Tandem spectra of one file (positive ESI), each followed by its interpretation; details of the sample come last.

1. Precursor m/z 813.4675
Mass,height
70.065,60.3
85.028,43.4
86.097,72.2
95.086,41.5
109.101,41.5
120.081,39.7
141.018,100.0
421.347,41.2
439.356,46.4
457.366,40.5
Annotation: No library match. Formula: undetermined. Low-mass fragments fit 120.081 C8H10N+, 109.101 C8H13+, 95.086 C7H11+, 86.097 C5H12N+, 85.028 C4H5O2+, 70.065 C4H8N+. Possible markers: 120.081 (phenylalanine immonium), 86.097 (leucine or isoleucine immonium), 70.065 (proline immonium). RT = 3.5 min

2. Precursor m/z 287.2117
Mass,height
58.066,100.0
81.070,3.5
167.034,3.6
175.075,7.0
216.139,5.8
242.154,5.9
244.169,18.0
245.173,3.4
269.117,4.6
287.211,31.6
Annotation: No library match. Formula candidates: C18H27N2O+ 0.27. Low-mass fragments fit 58.066 C3H8N+. RT = 3.5 min

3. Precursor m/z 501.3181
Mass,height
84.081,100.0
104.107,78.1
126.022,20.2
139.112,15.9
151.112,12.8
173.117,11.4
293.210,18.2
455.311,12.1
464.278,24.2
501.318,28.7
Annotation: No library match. Formula candidates: C25H45N2O8+ 0.58. If right, neutral C25H44N2O8, [M+H]+. If C25H45N2O8+: peaks explained: 455.311 C24H43N2O6+, 293.210 C18H29O3+, 173.117 C9H17O3+, 151.112 C10H15O+, 139.112 C9H15O+, 104.107 C5H14NO+, 84.081 C5H10N+. Precursor loses CH2O2 to 455.311. RT = 3.6 min

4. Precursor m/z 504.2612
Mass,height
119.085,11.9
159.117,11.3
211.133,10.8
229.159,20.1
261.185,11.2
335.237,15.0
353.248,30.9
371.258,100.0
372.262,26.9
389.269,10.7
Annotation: Composition C24H42NO8S+; not identified further. RT = 3.5 min

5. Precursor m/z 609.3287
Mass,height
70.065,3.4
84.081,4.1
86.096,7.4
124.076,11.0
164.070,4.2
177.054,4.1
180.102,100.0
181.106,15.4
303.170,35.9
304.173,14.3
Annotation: Ion formula probably C33H45N4O7+. Estimated probability 0.87. RT = 3.5 min.
Peak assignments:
- 84.081 C5H10N+
- 86.096 C5H12N+
- 124.076 C7H10NO+
- 164.070 C9H10NO2+
- 177.054 C10H9O3+
- 180.102 C10H14NO2+
- 303.170 C17H23N2O3+

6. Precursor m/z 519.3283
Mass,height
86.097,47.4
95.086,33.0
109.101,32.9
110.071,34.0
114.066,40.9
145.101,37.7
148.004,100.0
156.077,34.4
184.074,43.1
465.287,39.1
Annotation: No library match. Formula: undetermined. Low-mass fragments fit 145.101 C11H13+, 109.101 C8H13+, 95.086 C7H11+, 86.097 C5H12N+. RT = 3.5 min

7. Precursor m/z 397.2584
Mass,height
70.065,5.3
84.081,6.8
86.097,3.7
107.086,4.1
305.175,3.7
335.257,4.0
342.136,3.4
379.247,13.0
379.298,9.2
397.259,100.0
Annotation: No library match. Formula: undetermined. Precursor loses H2O to 379.247. Low-mass fragments fit 107.086 C8H11+, 86.097 C5H12N+, 84.081 C5H10N+, 70.065 C4H8N+. Possible markers: 86.097 (leucine or isoleucine immonium), 84.081 (lysine or pipecolate immonium), 70.065 (proline immonium). RT = 3.5 min

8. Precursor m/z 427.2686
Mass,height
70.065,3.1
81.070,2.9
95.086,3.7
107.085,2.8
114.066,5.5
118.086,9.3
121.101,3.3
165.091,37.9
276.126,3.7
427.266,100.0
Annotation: Ion formula probably C23H39O7+. Another ion of the same compound would help confirm this. Estimated probability 0.67. RT = 3.5 min.
Peak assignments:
- 81.070 C6H9+
- 95.086 C7H11+
- 107.085 C8H11+
- 165.091 C10H13O2+
- 427.266 precursor

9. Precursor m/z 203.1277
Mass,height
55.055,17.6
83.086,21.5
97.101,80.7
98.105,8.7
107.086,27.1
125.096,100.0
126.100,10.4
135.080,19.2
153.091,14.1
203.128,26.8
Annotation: Tentatively COC(=O)CCCCCCCC(=O)O (C10H18O4, [M+H]+). Estimated probability 0.66. RT = 3.5 min.
Structure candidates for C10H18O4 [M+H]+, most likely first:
- COC(=O)CCCCCCCC(=O)O 66%
- Sebacic acid, O=C(O)CCCCCCCCC(=O)O 9%
- not listed 25%
Peak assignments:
- 55.055 C4H7+ (C6H12O4 lost)
- 83.086 C6H11+ (C4H8O4 lost)
- 97.101 C7H13+ (C3H6O4 lost)
- 107.086 C8H11+ (C2H8O4 lost)
- 125.096 C8H13O+ (C2H6O3 lost)
- 135.080 C9H11O+ (CH8O3 lost)
- 153.091 C9H13O2+ (CH6O2 lost)
- 203.128 precursor

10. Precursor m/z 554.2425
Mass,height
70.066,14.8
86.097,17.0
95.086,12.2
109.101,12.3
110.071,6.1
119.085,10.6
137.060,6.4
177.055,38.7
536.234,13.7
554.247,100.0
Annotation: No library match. Formula candidates: C27H40NO9S+ 0.09. Precursor loses H2O to 536.234. Low-mass fragments fit 119.085 C9H11+, 109.101 C8H13+, 95.086 C7H11+, 86.097 C5H12N+, 70.066 C4H8N+. Possible markers: 86.097 (leucine or isoleucine immonium), 70.066 (proline immonium). RT = 3.6 min

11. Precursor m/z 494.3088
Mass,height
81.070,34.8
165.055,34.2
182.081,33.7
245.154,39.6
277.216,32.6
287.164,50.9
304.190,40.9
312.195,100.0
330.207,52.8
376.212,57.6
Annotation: Ion C27H44NO7+, likely [M+H]+ of C27H43NO7; structure open. Estimated probability 0.71. RT = 3.6 min.
Peak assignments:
- 81.070 C6H9+
- 165.055 C9H9O3+
- 182.081 C9H12NO3+
- 245.154 C16H21O2+
- 277.216 C18H29O2+
- 287.164 C18H23O3+
- 304.190 C18H26NO3+ (C9H18O4 lost)
- 312.195 C17H28O5+•
- 330.207 C20H28NO3+ (C7H16O4 lost)
- 376.212 C21H30NO5+ (C6H14O2 lost)

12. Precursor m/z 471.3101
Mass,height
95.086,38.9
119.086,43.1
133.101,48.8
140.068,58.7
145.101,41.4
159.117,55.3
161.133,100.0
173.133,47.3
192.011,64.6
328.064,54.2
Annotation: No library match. Formula: undetermined. Low-mass fragments fit 173.133 C13H17+, 161.133 C12H17+, 159.117 C12H15+, 145.101 C11H13+, 119.086 C9H11+, 95.086 C7H11+. RT = 3.6 min

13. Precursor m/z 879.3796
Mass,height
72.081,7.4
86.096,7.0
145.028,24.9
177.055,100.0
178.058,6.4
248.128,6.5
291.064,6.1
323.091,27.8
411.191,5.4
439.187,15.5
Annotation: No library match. Formula: undetermined. Low-mass fragments fit 86.096 C5H12N+, 72.081 C4H10N+. RT = 3.5 min

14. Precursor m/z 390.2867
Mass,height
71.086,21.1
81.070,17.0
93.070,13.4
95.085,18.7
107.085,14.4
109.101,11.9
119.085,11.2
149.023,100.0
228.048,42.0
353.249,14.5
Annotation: Ion C20H40NO6+, likely [M+NH4]+ of C20H36O6; structure open. Estimated probability 0.72. RT = 3.5 min.
Peak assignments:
- 71.086 C5H11+
- 81.070 C6H9+
- 93.070 C7H9+
- 95.085 C7H11+
- 107.085 C8H11+
- 109.101 C8H13+
- 119.085 C9H11+
- 149.023 C8H5O3+

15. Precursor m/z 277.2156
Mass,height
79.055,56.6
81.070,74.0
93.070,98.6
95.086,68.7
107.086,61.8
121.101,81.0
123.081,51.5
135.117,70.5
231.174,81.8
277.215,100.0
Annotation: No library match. Formula: undetermined. Precursor loses C2H6O to 231.174. Low-mass fragments fit 135.117 C10H15+, 107.086 C8H11+, 95.086 C7H11+, 93.070 C7H9+, 81.070 C6H9+, 79.055 C6H7+. RT = 3.5 min

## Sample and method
Source: Mus musculus
Acquired on: Q Exactive
Preparation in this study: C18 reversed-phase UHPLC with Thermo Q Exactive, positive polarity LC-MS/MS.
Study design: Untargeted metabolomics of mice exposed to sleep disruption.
Strain: C57BL/6N
Treatment: sleep disruption (group not specified)
Method: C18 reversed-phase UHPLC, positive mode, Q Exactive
Project: ONR MouseStudy
Keywords: Sleep disruption
Accession: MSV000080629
